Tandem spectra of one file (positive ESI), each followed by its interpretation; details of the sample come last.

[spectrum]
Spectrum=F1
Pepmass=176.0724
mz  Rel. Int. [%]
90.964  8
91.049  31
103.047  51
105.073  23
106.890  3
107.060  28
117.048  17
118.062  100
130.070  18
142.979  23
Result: Tentative composition C10H10NO2+. This scan alone may not settle the call. Much of the strong signal is not assigned to this ion. Retention time: 11.4 min.

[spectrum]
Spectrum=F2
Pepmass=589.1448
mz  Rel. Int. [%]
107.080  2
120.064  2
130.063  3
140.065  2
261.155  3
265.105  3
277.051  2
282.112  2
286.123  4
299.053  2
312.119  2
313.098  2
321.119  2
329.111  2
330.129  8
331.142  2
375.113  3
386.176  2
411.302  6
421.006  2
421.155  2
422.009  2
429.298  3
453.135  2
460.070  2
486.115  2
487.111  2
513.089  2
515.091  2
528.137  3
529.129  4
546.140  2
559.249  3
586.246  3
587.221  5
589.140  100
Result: Small ions: 107.080 C3H11N2O2+. Retention time: 11.5 min.

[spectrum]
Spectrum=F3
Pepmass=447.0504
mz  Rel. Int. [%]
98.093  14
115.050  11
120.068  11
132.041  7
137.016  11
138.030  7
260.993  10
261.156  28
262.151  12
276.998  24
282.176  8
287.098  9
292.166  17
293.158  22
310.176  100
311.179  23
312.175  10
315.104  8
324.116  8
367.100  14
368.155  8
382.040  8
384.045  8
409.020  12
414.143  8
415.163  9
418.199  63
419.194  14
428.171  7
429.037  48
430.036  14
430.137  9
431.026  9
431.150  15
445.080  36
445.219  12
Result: Precursor loses H2O to 429.037. Retention time: 11.5 min.

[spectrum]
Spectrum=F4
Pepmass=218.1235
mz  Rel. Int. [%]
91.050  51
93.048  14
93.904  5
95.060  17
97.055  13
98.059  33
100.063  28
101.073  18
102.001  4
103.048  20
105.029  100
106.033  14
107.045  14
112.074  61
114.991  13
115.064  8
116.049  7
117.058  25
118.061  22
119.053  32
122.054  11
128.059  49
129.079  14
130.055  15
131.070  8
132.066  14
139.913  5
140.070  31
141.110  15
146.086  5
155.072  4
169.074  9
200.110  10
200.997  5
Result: No annotation. Retention time: 11.5 min.

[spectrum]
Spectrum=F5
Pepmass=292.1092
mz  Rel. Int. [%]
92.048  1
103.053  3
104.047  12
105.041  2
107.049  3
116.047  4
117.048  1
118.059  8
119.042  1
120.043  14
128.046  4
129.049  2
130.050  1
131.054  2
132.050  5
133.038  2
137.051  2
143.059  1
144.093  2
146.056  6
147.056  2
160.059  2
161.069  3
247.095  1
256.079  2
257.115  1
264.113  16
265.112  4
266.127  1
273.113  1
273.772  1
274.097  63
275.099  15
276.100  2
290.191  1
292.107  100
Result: Precursor loses H2O to 274.097, CO to 264.113. Retention time: 11.6 min.

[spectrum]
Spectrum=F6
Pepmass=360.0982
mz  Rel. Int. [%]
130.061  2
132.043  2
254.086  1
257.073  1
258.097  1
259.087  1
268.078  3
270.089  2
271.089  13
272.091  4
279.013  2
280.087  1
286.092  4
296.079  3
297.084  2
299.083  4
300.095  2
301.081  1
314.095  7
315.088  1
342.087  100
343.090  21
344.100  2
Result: Precursor loses H2O to 342.087. Candidate ion formulas, none certain: C18H16F2N3OS+ 0.51; C20H14N3O4+ 0.39. The first would be C18H15F2N3OS as [M+H]+. If C18H16F2N3OS+: main product ions: 342.087 C18H14F2N3S+, 271.089 C15H15N2OS+. Retention time: 11.7 min.

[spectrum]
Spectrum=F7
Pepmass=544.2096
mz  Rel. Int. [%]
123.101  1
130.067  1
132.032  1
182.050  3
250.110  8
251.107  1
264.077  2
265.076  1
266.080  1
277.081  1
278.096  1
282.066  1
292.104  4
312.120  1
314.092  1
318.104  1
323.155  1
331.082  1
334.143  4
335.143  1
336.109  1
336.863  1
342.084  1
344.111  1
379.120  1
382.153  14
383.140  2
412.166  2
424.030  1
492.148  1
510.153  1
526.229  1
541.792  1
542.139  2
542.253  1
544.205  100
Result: Precursor loses C5H8O4 to 412.166, C6H10O5 to 382.153. Retention time: 11.7 min.

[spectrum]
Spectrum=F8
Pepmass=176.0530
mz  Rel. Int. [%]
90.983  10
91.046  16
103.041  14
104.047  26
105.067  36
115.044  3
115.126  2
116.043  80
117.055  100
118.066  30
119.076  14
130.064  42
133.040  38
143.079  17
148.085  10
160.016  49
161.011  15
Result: Small ions: 130.064 C9H8N+. Possible markers: 130.064 (indole methylene). Retention time: 11.7 min.

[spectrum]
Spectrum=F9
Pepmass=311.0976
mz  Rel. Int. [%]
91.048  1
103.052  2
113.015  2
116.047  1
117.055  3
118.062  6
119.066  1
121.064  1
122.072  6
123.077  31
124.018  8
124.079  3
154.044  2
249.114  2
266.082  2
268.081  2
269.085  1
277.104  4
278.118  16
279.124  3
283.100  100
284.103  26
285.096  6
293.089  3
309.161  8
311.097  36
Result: Precursor loses CO to 283.100. Retention time: 11.8 min.

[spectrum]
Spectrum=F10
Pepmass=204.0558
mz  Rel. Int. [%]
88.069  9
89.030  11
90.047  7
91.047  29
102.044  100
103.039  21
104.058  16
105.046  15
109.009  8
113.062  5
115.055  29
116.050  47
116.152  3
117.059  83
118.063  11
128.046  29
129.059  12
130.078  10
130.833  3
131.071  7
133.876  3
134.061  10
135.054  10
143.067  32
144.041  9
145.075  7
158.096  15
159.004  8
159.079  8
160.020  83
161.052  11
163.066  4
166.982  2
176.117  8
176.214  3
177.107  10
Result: Unassigned. Retention time: 11.8 min.

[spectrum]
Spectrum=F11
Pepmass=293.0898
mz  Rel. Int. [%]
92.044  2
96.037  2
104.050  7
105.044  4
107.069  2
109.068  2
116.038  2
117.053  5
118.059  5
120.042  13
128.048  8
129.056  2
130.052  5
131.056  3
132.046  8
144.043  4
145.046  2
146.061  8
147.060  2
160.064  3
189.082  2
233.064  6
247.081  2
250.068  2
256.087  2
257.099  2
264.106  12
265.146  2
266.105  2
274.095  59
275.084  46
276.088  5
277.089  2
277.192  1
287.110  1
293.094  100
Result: Small ions: 117.053 C5H9O3+, 105.044 C6H5N2+, 104.050 C7H6N+. Retention time: 11.8 min.

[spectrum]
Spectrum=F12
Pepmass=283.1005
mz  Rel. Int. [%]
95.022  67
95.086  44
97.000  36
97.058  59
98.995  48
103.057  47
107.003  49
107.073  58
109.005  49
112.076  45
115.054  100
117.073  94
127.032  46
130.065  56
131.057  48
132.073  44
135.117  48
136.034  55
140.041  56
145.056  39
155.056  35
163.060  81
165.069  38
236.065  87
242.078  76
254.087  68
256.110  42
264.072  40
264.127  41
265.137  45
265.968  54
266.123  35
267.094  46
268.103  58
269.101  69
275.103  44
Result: Small ions: 130.065 C9H8N+, 115.054 C9H7+. Possible markers: 130.065 (indole methylene). Retention time: 11.9 min.

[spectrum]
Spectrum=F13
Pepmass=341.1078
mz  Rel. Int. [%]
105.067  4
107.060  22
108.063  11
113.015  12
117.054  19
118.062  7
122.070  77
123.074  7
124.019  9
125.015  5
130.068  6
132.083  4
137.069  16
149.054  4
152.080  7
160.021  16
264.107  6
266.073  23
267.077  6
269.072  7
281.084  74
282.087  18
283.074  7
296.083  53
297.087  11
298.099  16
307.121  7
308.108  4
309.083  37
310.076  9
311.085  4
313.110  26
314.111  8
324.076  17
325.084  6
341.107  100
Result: Precursor loses CO to 313.110, CH3NO to 296.083, C2H4O2 to 281.084, C2H5NO2 to 266.073. Small ions: 122.070 C6H8N3+, 117.054 C5H9O3+. Retention time: 11.9 min.

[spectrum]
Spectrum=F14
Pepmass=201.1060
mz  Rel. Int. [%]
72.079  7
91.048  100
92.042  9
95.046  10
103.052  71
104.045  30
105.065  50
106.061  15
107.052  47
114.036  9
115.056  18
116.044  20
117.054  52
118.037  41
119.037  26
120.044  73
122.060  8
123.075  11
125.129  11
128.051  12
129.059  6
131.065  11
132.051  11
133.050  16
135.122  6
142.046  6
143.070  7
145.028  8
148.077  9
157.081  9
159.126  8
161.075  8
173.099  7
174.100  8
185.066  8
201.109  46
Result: Small ions: 72.079 C4H10N+. Retention time: 11.9 min.

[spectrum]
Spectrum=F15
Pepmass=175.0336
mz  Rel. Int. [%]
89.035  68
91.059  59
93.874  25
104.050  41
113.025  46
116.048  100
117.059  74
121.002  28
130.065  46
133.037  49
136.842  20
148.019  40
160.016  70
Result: Precursor loses 3 H2O to 121.002. Retention time: 11.9 min.

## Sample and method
Organism or sample type: Paracoccus homiensis
Acquired on: micrOTOF-Q II
Study design: Marine bacteria isolates were grown in A1 liquid medium and extracted with ethyl acetate for molecular networking. Isolates are annotated with insecticidal and cytotoxic activity and origin.
Preparation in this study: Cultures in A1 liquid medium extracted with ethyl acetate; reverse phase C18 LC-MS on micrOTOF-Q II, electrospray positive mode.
Insecticidal activity class: C
Method: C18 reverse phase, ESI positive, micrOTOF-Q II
Extract: ethyl acetate
Material: bacterial culture extract
Medium: A1 liquid medium
Study: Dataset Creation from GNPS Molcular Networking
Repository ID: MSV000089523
